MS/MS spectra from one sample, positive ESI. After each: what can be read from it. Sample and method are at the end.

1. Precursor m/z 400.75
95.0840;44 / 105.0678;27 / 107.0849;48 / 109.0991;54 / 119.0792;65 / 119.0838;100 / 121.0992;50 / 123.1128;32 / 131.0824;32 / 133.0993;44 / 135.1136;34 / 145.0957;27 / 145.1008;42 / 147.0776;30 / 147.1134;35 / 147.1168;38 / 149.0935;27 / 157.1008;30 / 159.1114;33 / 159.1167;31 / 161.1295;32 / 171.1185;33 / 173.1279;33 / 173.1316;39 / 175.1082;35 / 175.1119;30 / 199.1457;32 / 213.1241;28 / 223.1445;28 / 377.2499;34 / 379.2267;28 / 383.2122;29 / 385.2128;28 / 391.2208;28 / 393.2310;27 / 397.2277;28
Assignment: By mass alone: 159.1167 C12H15+, 147.1168 C11H15+, 147.1134 C6H15N2O2+. RT 26.2 min.

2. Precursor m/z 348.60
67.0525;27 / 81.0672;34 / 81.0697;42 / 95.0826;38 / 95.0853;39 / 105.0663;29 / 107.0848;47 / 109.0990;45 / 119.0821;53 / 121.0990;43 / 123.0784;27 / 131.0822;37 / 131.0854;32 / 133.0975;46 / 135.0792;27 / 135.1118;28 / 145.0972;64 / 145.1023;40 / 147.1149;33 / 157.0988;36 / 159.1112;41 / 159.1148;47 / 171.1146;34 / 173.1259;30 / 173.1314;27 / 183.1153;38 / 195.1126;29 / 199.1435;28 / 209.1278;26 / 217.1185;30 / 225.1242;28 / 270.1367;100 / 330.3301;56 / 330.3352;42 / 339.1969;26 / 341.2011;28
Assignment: By mass alone: 105.0663 C3H9N2O2+, 95.0853 C7H11+, 81.0697 C6H9+. RT 26.2 min.

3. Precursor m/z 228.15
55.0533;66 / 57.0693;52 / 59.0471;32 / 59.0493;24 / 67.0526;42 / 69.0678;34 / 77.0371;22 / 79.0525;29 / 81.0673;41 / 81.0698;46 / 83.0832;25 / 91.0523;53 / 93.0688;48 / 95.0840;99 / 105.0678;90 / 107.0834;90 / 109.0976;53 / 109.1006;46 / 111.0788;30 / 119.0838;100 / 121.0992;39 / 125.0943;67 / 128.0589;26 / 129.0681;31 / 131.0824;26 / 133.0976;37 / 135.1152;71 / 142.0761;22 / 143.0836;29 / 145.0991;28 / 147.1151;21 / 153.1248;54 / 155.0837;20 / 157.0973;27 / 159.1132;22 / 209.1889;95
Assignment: By mass alone: 81.0698 C6H9+. RT 26.2 min.

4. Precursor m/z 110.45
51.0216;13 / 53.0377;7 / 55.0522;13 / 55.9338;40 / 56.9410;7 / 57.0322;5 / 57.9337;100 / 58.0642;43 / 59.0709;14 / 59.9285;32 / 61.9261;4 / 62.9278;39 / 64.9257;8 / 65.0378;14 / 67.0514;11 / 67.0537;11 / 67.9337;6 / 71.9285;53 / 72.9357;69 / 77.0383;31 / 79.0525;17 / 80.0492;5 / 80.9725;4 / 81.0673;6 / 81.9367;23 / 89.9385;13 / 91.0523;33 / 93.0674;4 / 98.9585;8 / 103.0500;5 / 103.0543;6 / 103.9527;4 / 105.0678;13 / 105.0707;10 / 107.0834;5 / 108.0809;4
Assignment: Not annotated. RT 26.2 min.

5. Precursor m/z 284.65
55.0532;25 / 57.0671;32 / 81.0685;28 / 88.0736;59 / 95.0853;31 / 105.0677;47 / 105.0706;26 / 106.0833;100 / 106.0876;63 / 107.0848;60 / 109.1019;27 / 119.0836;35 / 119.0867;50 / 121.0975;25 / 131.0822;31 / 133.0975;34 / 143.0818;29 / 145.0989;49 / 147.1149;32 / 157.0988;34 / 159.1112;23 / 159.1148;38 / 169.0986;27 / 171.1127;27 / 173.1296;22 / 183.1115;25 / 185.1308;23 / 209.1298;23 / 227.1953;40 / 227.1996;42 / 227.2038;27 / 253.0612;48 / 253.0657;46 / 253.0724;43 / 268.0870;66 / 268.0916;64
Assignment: Unassigned. RT 26.2 min.

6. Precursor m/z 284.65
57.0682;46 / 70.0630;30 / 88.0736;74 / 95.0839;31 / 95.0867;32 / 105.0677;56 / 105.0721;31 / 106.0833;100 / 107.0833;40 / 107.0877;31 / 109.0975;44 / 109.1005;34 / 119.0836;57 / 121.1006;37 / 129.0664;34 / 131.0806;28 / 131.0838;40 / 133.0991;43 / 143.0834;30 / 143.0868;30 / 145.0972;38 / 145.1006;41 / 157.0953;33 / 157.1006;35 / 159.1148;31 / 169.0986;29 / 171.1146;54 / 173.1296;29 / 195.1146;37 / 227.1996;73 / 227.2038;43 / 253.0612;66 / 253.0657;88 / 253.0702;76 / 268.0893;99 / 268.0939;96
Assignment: Not annotated. RT 26.2 min.

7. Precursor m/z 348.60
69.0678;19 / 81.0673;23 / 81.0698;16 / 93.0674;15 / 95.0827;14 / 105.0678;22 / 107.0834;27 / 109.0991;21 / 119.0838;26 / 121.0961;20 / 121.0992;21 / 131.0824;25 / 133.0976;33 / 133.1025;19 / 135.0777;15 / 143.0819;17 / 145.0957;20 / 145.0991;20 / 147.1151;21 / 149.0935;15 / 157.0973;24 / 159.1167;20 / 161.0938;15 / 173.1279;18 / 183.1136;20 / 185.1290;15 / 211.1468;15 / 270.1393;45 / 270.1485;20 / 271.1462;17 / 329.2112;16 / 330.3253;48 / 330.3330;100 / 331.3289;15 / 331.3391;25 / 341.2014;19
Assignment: By mass alone: 81.0698 C6H9+. RT 26.2 min.

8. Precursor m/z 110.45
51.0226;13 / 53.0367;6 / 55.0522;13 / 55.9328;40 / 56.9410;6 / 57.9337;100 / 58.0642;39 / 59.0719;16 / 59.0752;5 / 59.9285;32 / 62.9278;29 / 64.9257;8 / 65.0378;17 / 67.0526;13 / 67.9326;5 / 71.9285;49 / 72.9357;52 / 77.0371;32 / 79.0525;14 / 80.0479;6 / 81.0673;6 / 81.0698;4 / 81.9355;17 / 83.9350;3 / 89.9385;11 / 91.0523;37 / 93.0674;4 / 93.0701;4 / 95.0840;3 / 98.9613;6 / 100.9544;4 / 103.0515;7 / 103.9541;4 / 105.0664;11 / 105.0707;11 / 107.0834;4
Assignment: Not annotated. RT 26.2 min.

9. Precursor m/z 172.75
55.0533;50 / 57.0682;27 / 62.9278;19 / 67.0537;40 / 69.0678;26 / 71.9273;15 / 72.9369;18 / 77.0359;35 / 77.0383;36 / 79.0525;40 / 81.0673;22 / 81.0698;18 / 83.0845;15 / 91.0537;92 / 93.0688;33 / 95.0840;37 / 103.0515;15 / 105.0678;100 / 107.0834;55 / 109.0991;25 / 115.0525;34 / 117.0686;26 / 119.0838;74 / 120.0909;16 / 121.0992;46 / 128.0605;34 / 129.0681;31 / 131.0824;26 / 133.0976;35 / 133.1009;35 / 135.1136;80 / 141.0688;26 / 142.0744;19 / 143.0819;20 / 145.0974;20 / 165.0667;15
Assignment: No confident match or formula. RT 26.2 min.

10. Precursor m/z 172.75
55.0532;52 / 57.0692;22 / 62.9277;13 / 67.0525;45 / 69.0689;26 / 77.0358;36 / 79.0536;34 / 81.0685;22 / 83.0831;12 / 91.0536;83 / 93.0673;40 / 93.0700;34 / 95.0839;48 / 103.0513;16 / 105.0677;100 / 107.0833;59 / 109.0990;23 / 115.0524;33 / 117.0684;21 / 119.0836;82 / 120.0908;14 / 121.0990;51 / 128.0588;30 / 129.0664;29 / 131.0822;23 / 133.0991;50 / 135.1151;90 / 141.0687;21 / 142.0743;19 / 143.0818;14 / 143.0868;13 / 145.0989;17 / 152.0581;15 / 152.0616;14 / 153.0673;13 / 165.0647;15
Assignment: Unknown. RT 26.2 min.

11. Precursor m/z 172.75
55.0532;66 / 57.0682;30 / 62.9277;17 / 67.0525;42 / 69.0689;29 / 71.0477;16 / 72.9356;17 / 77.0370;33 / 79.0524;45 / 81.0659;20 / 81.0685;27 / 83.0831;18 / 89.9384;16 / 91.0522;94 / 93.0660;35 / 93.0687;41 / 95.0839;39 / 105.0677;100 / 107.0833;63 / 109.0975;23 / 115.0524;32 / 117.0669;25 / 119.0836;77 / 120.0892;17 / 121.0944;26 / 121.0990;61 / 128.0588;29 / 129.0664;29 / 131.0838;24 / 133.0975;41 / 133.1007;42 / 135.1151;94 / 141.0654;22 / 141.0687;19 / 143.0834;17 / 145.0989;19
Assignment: No annotation. RT 26.2 min.

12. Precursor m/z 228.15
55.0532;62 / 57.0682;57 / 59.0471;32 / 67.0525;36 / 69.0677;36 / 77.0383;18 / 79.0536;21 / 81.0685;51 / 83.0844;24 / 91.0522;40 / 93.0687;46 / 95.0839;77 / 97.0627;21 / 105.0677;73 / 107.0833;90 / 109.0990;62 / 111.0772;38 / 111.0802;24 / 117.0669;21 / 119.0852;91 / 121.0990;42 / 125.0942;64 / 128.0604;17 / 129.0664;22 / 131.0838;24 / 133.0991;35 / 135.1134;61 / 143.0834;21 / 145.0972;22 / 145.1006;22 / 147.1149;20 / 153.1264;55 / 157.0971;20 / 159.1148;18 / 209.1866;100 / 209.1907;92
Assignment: By mass alone: 119.0852 C9H11+, 77.0383 C6H5+. RT 26.2 min.

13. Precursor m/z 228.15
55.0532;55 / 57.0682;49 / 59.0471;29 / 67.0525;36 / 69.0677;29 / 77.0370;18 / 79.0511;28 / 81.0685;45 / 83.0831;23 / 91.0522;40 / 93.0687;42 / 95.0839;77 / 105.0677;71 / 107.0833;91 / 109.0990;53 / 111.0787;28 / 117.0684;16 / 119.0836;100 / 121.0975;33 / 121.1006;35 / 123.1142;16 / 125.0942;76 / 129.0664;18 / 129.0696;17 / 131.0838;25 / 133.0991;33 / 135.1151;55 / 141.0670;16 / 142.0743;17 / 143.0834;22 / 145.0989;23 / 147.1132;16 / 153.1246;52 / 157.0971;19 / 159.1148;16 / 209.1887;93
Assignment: By mass alone: 129.0696 C10H9+, 121.0975 C4H13N2O2+. RT 26.2 min.

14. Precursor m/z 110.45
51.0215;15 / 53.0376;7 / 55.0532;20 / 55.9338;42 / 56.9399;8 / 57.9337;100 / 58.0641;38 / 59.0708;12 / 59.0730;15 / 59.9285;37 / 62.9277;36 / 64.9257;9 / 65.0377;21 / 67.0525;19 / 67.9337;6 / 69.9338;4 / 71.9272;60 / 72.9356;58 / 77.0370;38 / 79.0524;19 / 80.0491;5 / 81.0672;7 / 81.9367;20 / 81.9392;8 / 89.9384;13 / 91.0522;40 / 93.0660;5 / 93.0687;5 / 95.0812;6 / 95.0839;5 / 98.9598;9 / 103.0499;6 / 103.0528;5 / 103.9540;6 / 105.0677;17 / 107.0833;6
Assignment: Unassigned. RT 26.2 min.

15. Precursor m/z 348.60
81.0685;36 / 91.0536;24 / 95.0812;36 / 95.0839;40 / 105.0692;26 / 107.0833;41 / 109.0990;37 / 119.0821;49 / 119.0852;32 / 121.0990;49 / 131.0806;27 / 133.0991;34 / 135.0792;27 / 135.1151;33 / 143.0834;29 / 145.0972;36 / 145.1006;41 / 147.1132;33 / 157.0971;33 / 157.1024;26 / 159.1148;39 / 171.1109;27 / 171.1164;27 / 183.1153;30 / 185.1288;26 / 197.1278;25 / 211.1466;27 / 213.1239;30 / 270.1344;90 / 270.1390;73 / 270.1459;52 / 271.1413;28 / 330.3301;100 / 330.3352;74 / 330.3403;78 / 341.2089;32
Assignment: By mass alone: 147.1132 C6H15N2O2+, 119.0852 C9H11+. RT 26.2 min.

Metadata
Study organism: Water
Sample: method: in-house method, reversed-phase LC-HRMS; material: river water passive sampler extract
Tags: Network
MassIVE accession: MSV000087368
